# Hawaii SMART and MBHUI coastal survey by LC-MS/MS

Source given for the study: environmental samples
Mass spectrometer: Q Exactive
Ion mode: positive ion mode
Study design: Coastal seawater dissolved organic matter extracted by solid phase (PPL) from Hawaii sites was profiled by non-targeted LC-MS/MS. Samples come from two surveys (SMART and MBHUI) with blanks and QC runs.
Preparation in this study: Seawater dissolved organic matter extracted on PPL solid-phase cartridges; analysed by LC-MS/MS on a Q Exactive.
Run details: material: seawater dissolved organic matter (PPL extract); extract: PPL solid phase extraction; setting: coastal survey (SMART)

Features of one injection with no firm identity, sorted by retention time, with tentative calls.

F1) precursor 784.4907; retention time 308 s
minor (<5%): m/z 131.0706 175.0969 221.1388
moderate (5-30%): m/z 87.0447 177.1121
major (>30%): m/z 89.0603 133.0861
[M+NH4]+ of C34H70O18, probably HO-PEG17-OH, OCCOCCOCCOCCOCCOCCOCCOCCOCCOCCOCCOCCOCCOCCOCCOCCOCCO. Class: Organooxygen compounds.
Ranked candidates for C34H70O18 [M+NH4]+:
HO-PEG17-OH, OCCOCCOCCOCCOCCOCCOCCOCCOCCOCCOCCOCCOCCOCCOCCOCCOCCO: 0.87
none of these: 0.13
Assigned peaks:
87.0447 C4H7O2+
89.0603 C4H9O2+ (piece *CCOCCO)
133.0861 C6H13O3+ (piece *CCOCCOCCO)
177.1121 C8H17O4+ (piece *CCOCCOCCOCCO)

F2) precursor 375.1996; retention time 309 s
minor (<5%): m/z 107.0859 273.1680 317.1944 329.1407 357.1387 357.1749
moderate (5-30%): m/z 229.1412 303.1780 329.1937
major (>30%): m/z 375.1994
Ion C16H32NaO8+, likely [M+Na]+ of C16H32O8; structure open. This scan alone may not settle the call.
Assigned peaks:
107.0859 C8H11+
229.1412 C10H22NaO4+
273.1680 C12H26NaO5+
303.1780 C13H28NaO6+
317.1944 C14H30NaO6+
329.1937 C15H30NaO6+
375.1994 C16H32NaO8+ precursor

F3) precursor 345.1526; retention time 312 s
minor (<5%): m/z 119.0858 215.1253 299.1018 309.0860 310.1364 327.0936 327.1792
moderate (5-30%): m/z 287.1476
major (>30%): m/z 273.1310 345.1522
Best ion formula, uncertain: C14H26NaO8+.
Assigned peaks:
215.1253 C9H20NaO4+
273.1310 C11H22NaO6+
287.1476 C12H24NaO6+
345.1522 C14H26NaO8+ precursor
